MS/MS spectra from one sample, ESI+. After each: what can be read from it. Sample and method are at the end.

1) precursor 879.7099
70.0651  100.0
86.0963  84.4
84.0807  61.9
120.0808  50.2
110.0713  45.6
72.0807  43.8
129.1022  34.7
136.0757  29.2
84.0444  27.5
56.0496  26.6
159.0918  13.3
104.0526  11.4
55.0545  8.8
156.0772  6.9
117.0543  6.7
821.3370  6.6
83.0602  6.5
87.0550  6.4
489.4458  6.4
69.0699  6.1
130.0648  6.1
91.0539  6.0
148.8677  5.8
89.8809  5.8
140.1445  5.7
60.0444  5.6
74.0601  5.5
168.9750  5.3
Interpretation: Low-mass fragments fit 159.0918 C10H11N2+, 130.0648 C9H8N+, 117.0543 C5H9O3+, 110.0713 C5H8N3+, 91.0539 C7H7+, 87.0550 C3H7N2O+, 86.0963 C5H12N+, 84.0807 C5H10N+, 84.0444 C4H6NO+, 83.0602 C4H7N2+, 74.0601 C3H8NO+, 72.0807 C4H10N+, 70.0651 C4H8N+, 69.0699 C5H9+, 60.0444 C2H6NO+, 56.0496 C3H6N+, 55.0545 C4H7+. Often a marker: 110.0713 (histidine immonium), 86.0963 (leucine or isoleucine immonium), 84.0807 (lysine or pipecolate immonium); isomers are possible. Eluted at 325 s.

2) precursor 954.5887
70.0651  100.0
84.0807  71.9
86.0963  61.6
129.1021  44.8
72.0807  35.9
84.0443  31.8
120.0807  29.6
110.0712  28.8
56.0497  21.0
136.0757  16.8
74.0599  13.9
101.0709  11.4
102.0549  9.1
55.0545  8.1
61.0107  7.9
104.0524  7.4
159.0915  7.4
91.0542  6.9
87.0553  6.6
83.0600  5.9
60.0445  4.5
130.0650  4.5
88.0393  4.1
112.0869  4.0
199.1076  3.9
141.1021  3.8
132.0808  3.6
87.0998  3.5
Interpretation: Low-mass fragments fit 159.0915 C10H11N2+, 110.0712 C5H8N3+, 102.0549 C4H8NO2+, 101.0709 C4H9N2O+, 91.0542 C7H7+, 87.0553 C3H7N2O+, 86.0963 C5H12N+, 84.0807 C5H10N+, 84.0443 C4H6NO+, 83.0600 C4H7N2+, 74.0599 C3H8NO+, 72.0807 C4H10N+, 70.0651 C4H8N+, 56.0497 C3H6N+, 55.0545 C4H7+. Often a marker: 110.0712 (histidine immonium), 86.0963 (leucine or isoleucine immonium), 84.0807 (lysine or pipecolate immonium); isomers are possible. Eluted at 327 s.

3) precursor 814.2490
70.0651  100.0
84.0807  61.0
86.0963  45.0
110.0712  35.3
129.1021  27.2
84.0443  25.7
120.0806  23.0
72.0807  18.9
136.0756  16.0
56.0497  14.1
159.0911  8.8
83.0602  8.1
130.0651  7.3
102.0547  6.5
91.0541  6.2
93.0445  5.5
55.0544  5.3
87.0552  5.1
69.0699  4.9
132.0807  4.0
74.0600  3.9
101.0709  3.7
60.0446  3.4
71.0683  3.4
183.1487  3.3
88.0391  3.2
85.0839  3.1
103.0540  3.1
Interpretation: Low-mass fragments fit 159.0911 C10H11N2+, 130.0651 C9H8N+, 110.0712 C5H8N3+, 102.0547 C4H8NO2+, 93.0445 C5H5N2+, 91.0541 C7H7+, 87.0552 C3H7N2O+, 86.0963 C5H12N+, 84.0807 C5H10N+, 84.0443 C4H6NO+, 83.0602 C4H7N2+, 72.0807 C4H10N+, 70.0651 C4H8N+, 56.0497 C3H6N+, 55.0544 C4H7+. Often a marker: 110.0712 (histidine immonium), 86.0963 (leucine or isoleucine immonium), 84.0807 (lysine or pipecolate immonium); isomers are possible. Eluted at 328 s.

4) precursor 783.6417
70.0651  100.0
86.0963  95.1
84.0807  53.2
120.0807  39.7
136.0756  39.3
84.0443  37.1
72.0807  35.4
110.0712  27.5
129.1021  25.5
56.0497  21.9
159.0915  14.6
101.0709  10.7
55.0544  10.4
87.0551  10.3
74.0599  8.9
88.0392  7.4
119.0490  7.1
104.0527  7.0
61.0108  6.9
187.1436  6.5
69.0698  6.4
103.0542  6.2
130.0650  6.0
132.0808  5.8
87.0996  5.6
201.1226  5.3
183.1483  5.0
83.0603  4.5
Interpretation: Low-mass fragments fit 159.0915 C10H11N2+, 132.0808 C9H10N+, 130.0650 C9H8N+, 110.0712 C5H8N3+, 103.0542 C8H7+, 101.0709 C4H9N2O+, 88.0392 C3H6NO2+, 87.0551 C3H7N2O+, 86.0963 C5H12N+, 84.0807 C5H10N+, 84.0443 C4H6NO+, 74.0599 C3H8NO+, 72.0807 C4H10N+, 70.0651 C4H8N+, 69.0698 C5H9+, 56.0497 C3H6N+, 55.0544 C4H7+. Often a marker: 110.0712 (histidine immonium), 86.0963 (leucine or isoleucine immonium), 84.0807 (lysine or pipecolate immonium); isomers are possible. Eluted at 328 s.

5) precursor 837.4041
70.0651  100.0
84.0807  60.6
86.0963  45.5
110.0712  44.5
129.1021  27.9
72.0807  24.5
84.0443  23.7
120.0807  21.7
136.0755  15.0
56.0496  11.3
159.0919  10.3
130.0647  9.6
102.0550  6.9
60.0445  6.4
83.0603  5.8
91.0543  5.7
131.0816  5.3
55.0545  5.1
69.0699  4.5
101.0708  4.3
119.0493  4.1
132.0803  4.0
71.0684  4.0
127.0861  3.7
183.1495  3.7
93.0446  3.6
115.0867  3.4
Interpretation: Low-mass fragments fit 159.0919 C10H11N2+, 131.0816 C5H11N2O2+, 130.0647 C9H8N+, 110.0712 C5H8N3+, 102.0550 C4H8NO2+, 91.0543 C7H7+, 86.0963 C5H12N+, 84.0807 C5H10N+, 84.0443 C4H6NO+, 83.0603 C4H7N2+, 72.0807 C4H10N+, 70.0651 C4H8N+, 60.0445 C2H6NO+, 56.0496 C3H6N+, 55.0545 C4H7+. Often a marker: 110.0712 (histidine immonium), 86.0963 (leucine or isoleucine immonium), 84.0807 (lysine or pipecolate immonium); isomers are possible. Eluted at 330 s.

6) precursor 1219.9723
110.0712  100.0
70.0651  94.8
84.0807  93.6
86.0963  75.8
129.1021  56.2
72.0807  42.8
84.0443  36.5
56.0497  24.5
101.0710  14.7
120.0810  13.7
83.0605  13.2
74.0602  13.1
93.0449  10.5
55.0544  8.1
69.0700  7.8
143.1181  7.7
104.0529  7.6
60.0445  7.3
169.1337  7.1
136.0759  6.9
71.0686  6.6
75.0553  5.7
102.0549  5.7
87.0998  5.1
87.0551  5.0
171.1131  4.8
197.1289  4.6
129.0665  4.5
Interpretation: Low-mass fragments fit 169.1337 C9H17N2O+, 143.1181 C7H15N2O+, 110.0712 C5H8N3+, 102.0549 C4H8NO2+, 101.0710 C4H9N2O+, 93.0449 C5H5N2+, 86.0963 C5H12N+, 84.0807 C5H10N+, 84.0443 C4H6NO+, 83.0605 C4H7N2+, 75.0553 C2H7N2O+, 74.0602 C3H8NO+, 72.0807 C4H10N+, 70.0651 C4H8N+, 69.0700 C5H9+, 60.0445 C2H6NO+, 56.0497 C3H6N+, 55.0544 C4H7+. Often a marker: 110.0712 (histidine immonium), 86.0963 (leucine or isoleucine immonium), 84.0807 (lysine or pipecolate immonium); isomers are possible. Eluted at 331 s.

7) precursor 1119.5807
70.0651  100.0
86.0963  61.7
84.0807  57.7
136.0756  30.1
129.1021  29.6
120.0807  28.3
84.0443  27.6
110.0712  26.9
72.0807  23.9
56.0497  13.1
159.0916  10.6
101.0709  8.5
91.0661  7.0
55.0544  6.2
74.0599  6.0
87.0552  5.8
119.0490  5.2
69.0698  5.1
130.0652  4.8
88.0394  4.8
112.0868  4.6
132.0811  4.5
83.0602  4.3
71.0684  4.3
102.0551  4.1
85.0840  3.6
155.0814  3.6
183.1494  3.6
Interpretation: Low-mass fragments fit 159.0916 C10H11N2+, 110.0712 C5H8N3+, 101.0709 C4H9N2O+, 87.0552 C3H7N2O+, 86.0963 C5H12N+, 84.0807 C5H10N+, 84.0443 C4H6NO+, 74.0599 C3H8NO+, 72.0807 C4H10N+, 70.0651 C4H8N+, 69.0698 C5H9+, 56.0497 C3H6N+, 55.0544 C4H7+. Often a marker: 110.0712 (histidine immonium), 86.0963 (leucine or isoleucine immonium), 84.0807 (lysine or pipecolate immonium); isomers are possible. Eluted at 331 s.

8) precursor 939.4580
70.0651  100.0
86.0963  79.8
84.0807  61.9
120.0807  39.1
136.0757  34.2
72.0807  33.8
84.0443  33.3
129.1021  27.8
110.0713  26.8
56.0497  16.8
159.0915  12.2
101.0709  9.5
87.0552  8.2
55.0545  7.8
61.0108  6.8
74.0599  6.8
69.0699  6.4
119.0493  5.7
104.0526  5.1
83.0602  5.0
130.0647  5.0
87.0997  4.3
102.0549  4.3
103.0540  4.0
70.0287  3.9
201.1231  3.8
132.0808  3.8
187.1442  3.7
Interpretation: Low-mass fragments fit 159.0915 C10H11N2+, 130.0647 C9H8N+, 110.0713 C5H8N3+, 101.0709 C4H9N2O+, 87.0552 C3H7N2O+, 86.0963 C5H12N+, 84.0807 C5H10N+, 84.0443 C4H6NO+, 83.0602 C4H7N2+, 74.0599 C3H8NO+, 72.0807 C4H10N+, 70.0651 C4H8N+, 69.0699 C5H9+, 56.0497 C3H6N+, 55.0545 C4H7+. Often a marker: 110.0713 (histidine immonium), 86.0963 (leucine or isoleucine immonium), 84.0807 (lysine or pipecolate immonium); isomers are possible. Eluted at 332 s.

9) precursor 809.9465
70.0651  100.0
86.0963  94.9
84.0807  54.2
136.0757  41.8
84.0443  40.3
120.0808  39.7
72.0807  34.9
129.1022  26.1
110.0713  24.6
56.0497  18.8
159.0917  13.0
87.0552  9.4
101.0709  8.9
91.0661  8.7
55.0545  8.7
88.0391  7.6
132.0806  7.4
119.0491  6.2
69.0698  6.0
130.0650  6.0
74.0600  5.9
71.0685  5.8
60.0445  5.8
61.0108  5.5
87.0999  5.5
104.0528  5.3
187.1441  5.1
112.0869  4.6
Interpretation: Low-mass fragments fit 159.0917 C10H11N2+, 132.0806 C9H10N+, 130.0650 C9H8N+, 110.0713 C5H8N3+, 101.0709 C4H9N2O+, 88.0391 C3H6NO2+, 87.0552 C3H7N2O+, 86.0963 C5H12N+, 84.0807 C5H10N+, 84.0443 C4H6NO+, 74.0600 C3H8NO+, 72.0807 C4H10N+, 70.0651 C4H8N+, 69.0698 C5H9+, 60.0445 C2H6NO+, 56.0497 C3H6N+, 55.0545 C4H7+. Often a marker: 110.0713 (histidine immonium), 86.0963 (leucine or isoleucine immonium), 84.0807 (lysine or pipecolate immonium); isomers are possible. Eluted at 333 s.

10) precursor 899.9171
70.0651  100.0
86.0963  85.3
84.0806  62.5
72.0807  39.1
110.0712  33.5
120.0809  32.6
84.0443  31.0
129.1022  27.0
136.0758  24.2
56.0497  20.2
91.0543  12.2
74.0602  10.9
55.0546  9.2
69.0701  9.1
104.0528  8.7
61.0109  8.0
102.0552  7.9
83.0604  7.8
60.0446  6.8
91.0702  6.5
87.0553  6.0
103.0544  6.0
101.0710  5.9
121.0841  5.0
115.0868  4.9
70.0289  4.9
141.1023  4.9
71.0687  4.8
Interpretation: Low-mass fragments fit 110.0712 C5H8N3+, 103.0544 C8H7+, 102.0552 C4H8NO2+, 101.0710 C4H9N2O+, 91.0543 C7H7+, 87.0553 C3H7N2O+, 86.0963 C5H12N+, 84.0806 C5H10N+, 84.0443 C4H6NO+, 83.0604 C4H7N2+, 74.0602 C3H8NO+, 72.0807 C4H10N+, 70.0651 C4H8N+, 69.0701 C5H9+, 60.0446 C2H6NO+, 56.0497 C3H6N+, 55.0546 C4H7+. Often a marker: 110.0712 (histidine immonium), 86.0963 (leucine or isoleucine immonium), 84.0806 (lysine or pipecolate immonium); isomers are possible. Eluted at 335 s.

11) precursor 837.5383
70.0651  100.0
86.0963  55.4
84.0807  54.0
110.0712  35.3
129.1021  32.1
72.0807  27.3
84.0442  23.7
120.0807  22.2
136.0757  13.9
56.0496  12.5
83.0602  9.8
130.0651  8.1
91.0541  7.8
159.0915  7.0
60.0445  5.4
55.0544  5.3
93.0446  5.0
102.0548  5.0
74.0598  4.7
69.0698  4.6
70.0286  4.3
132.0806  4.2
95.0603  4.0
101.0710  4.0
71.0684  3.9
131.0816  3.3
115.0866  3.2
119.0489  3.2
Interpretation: Low-mass fragments fit 159.0915 C10H11N2+, 130.0651 C9H8N+, 110.0712 C5H8N3+, 91.0541 C7H7+, 86.0963 C5H12N+, 84.0807 C5H10N+, 84.0442 C4H6NO+, 83.0602 C4H7N2+, 72.0807 C4H10N+, 70.0651 C4H8N+, 60.0445 C2H6NO+, 56.0496 C3H6N+, 55.0544 C4H7+. Often a marker: 110.0712 (histidine immonium), 86.0963 (leucine or isoleucine immonium), 84.0807 (lysine or pipecolate immonium); isomers are possible. Eluted at 335 s.

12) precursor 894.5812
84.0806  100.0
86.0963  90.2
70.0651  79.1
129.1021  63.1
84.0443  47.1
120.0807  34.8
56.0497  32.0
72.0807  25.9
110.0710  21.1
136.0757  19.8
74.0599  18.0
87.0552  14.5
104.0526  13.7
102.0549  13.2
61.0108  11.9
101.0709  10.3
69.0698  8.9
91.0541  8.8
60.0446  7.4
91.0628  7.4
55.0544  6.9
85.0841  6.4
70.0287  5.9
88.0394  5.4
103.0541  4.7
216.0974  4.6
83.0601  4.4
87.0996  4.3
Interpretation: Low-mass fragments fit 110.0710 C5H8N3+, 102.0549 C4H8NO2+, 101.0709 C4H9N2O+, 91.0541 C7H7+, 88.0394 C3H6NO2+, 87.0552 C3H7N2O+, 86.0963 C5H12N+, 84.0806 C5H10N+, 84.0443 C4H6NO+, 74.0599 C3H8NO+, 72.0807 C4H10N+, 70.0651 C4H8N+, 70.0287 C3H4NO+, 69.0698 C5H9+, 60.0446 C2H6NO+, 56.0497 C3H6N+, 55.0544 C4H7+. Often a marker: 110.0710 (histidine immonium), 86.0963 (leucine or isoleucine immonium), 84.0806 (lysine or pipecolate immonium); isomers are possible. Eluted at 339 s.

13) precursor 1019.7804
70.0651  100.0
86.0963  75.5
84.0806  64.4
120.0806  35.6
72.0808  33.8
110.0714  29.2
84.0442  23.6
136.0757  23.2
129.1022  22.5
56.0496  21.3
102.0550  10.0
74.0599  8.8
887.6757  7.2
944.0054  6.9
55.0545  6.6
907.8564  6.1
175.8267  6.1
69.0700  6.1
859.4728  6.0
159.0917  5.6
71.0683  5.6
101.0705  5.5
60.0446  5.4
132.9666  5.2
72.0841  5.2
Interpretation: Low-mass fragments fit 159.0917 C10H11N2+, 110.0714 C5H8N3+, 102.0550 C4H8NO2+, 101.0705 C4H9N2O+, 86.0963 C5H12N+, 84.0806 C5H10N+, 84.0442 C4H6NO+, 74.0599 C3H8NO+, 72.0808 C4H10N+, 70.0651 C4H8N+, 69.0700 C5H9+, 60.0446 C2H6NO+, 56.0496 C3H6N+, 55.0545 C4H7+. Often a marker: 110.0714 (histidine immonium), 86.0963 (leucine or isoleucine immonium), 84.0806 (lysine or pipecolate immonium); isomers are possible. Eluted at 340 s.

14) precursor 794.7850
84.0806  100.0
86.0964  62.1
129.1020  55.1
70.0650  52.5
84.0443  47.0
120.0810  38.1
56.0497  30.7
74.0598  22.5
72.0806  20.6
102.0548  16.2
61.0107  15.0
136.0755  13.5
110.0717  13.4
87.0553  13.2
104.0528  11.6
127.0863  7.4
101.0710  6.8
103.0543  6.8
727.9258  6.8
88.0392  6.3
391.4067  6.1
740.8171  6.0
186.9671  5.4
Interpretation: Low-mass fragments fit 127.0863 C6H11N2O+, 103.0543 C8H7+, 102.0548 C4H8NO2+, 101.0710 C4H9N2O+, 88.0392 C3H6NO2+, 87.0553 C3H7N2O+, 86.0964 C5H12N+, 84.0806 C5H10N+, 84.0443 C4H6NO+, 74.0598 C3H8NO+, 72.0806 C4H10N+, 70.0650 C4H8N+, 56.0497 C3H6N+. Often a marker: 86.0964 (leucine or isoleucine immonium), 84.0806 (lysine or pipecolate immonium), 84.0443 (glutamate or glutamine fragment); isomers are possible. Eluted at 340 s.

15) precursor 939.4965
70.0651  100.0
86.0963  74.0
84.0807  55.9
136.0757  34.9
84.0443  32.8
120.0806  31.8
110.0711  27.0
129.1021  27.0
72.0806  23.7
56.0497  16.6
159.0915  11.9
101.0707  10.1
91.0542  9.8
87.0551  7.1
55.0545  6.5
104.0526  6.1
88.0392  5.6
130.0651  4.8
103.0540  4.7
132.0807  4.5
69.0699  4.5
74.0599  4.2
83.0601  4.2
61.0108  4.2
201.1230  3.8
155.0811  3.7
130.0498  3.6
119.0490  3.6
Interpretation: Low-mass fragments fit 159.0915 C10H11N2+, 110.0711 C5H8N3+, 101.0707 C4H9N2O+, 91.0542 C7H7+, 88.0392 C3H6NO2+, 87.0551 C3H7N2O+, 86.0963 C5H12N+, 84.0807 C5H10N+, 84.0443 C4H6NO+, 72.0806 C4H10N+, 70.0651 C4H8N+, 56.0497 C3H6N+, 55.0545 C4H7+. Often a marker: 110.0711 (histidine immonium), 86.0963 (leucine or isoleucine immonium), 84.0807 (lysine or pipecolate immonium); isomers are possible. Eluted at 340 s.

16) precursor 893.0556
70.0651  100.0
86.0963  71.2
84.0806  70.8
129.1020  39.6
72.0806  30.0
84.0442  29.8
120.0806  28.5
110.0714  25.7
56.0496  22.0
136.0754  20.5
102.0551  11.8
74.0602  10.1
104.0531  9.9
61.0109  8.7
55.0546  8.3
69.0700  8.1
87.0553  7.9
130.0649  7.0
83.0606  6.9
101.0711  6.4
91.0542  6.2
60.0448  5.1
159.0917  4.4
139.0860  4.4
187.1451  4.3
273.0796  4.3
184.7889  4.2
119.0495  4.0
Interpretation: Low-mass fragments fit 130.0649 C9H8N+, 110.0714 C5H8N3+, 102.0551 C4H8NO2+, 101.0711 C4H9N2O+, 91.0542 C7H7+, 87.0553 C3H7N2O+, 86.0963 C5H12N+, 84.0806 C5H10N+, 84.0442 C4H6NO+, 83.0606 C4H7N2+, 74.0602 C3H8NO+, 72.0806 C4H10N+, 70.0651 C4H8N+, 69.0700 C5H9+, 60.0448 C2H6NO+, 56.0496 C3H6N+, 55.0546 C4H7+. Often a marker: 110.0714 (histidine immonium), 86.0963 (leucine or isoleucine immonium), 84.0806 (lysine or pipecolate immonium); isomers are possible. Eluted at 340 s.

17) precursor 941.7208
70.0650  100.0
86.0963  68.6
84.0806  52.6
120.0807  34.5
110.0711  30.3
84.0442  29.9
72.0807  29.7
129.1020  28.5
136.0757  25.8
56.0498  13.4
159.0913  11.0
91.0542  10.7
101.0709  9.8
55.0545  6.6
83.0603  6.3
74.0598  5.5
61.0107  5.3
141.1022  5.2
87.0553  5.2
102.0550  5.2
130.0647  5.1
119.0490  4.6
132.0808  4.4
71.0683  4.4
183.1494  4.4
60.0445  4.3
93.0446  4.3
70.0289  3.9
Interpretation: Low-mass fragments fit 159.0913 C10H11N2+, 141.1022 C7H13N2O+, 130.0647 C9H8N+, 110.0711 C5H8N3+, 102.0550 C4H8NO2+, 101.0709 C4H9N2O+, 91.0542 C7H7+, 87.0553 C3H7N2O+, 86.0963 C5H12N+, 84.0806 C5H10N+, 84.0442 C4H6NO+, 83.0603 C4H7N2+, 74.0598 C3H8NO+, 72.0807 C4H10N+, 70.0650 C4H8N+, 56.0498 C3H6N+, 55.0545 C4H7+. Often a marker: 110.0711 (histidine immonium), 86.0963 (leucine or isoleucine immonium), 84.0806 (lysine or pipecolate immonium); isomers are possible. Eluted at 340 s.

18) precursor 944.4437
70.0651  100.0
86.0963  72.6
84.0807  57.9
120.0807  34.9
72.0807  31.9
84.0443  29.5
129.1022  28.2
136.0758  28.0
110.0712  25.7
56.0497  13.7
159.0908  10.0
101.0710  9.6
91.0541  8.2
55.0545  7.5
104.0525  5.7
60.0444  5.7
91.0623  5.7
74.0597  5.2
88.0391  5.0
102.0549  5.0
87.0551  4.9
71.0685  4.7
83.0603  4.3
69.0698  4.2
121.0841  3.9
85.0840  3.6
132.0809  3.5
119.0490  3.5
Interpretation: Low-mass fragments fit 110.0712 C5H8N3+, 101.0710 C4H9N2O+, 91.0541 C7H7+, 88.0391 C3H6NO2+, 86.0963 C5H12N+, 84.0807 C5H10N+, 84.0443 C4H6NO+, 74.0597 C3H8NO+, 72.0807 C4H10N+, 70.0651 C4H8N+, 60.0444 C2H6NO+, 56.0497 C3H6N+, 55.0545 C4H7+. Often a marker: 110.0712 (histidine immonium), 86.0963 (leucine or isoleucine immonium), 84.0807 (lysine or pipecolate immonium); isomers are possible. Eluted at 341 s.

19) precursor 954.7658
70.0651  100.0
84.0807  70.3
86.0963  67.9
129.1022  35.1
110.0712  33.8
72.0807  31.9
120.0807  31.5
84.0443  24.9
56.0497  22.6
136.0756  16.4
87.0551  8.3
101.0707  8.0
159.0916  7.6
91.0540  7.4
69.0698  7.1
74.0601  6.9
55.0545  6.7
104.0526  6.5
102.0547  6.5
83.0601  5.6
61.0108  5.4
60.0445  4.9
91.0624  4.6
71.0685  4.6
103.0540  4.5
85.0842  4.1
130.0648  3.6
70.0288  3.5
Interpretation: Low-mass fragments fit 159.0916 C10H11N2+, 110.0712 C5H8N3+, 102.0547 C4H8NO2+, 101.0707 C4H9N2O+, 91.0540 C7H7+, 87.0551 C3H7N2O+, 86.0963 C5H12N+, 84.0807 C5H10N+, 84.0443 C4H6NO+, 83.0601 C4H7N2+, 74.0601 C3H8NO+, 72.0807 C4H10N+, 70.0651 C4H8N+, 69.0698 C5H9+, 56.0497 C3H6N+, 55.0545 C4H7+. Often a marker: 110.0712 (histidine immonium), 86.0963 (leucine or isoleucine immonium), 84.0807 (lysine or pipecolate immonium); isomers are possible. Eluted at 341 s.

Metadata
Organism: Mus musculus
MS platform: Q Exactive
Preparation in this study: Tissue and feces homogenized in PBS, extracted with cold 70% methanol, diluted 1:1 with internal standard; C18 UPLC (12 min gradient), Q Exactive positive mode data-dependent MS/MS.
Material: liver
Extract: 70% methanol
Dataset: BAAT knockout mouse metabolome
Repository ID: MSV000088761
